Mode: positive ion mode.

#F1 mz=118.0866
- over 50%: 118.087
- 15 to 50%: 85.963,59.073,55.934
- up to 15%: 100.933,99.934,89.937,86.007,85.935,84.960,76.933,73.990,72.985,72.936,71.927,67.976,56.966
Ion formula C5H12NO2+; adduct and structure open. Retention 21.8 min.

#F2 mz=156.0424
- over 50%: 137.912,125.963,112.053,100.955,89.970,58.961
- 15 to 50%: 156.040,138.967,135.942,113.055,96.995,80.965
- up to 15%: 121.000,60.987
Ion formula probably C5H11KNO2+. This ion alone may not settle the call. Much of the strong signal is not assigned to this ion. Retention 21.8 min.

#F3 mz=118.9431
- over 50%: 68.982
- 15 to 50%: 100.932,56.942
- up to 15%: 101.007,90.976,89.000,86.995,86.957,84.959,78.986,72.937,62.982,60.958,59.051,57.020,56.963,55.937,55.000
Reads as inorganic or metal-containing ion. Retention 21.8 min.

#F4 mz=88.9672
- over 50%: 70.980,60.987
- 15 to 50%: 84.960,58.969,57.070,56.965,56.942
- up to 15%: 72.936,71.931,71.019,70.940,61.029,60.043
Reads as inorganic or metal-containing ion. Retention 21.8 min.

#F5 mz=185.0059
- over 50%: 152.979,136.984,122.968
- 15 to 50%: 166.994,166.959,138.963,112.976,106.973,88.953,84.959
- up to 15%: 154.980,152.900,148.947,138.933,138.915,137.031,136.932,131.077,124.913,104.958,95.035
Reads as inorganic or metal-containing ion. Retention 21.9 min.

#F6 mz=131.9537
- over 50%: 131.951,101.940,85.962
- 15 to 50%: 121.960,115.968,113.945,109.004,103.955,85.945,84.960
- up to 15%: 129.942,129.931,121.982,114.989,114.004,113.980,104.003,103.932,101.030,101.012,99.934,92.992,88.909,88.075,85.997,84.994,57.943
Reads as inorganic or metal-containing ion. Retention 21.9 min.

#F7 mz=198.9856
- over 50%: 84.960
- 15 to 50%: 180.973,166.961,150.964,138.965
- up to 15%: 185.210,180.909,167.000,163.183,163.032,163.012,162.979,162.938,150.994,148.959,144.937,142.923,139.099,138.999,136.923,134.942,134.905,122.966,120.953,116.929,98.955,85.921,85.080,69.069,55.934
Reads as inorganic or metal-containing ion. Retention 21.9 min.

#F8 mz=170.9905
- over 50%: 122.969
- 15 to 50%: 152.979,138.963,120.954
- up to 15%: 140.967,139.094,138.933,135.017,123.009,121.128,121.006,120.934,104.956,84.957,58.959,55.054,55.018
Reads as inorganic or metal-containing ion. Retention 21.9 min.

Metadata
Instrument: 6545 Q-TOF LC/MS
Study design: Bronchoalveolar lavage fluid from mice with or without induced acute respiratory distress syndrome was analysed by untargeted metabolomics. ARDS mice were treated with engineered extracellular vesicles carrying IL-10 or IL-4, and compared with sham-treated and LPS-only mice and with healthy controls.
Run type: blank
Project: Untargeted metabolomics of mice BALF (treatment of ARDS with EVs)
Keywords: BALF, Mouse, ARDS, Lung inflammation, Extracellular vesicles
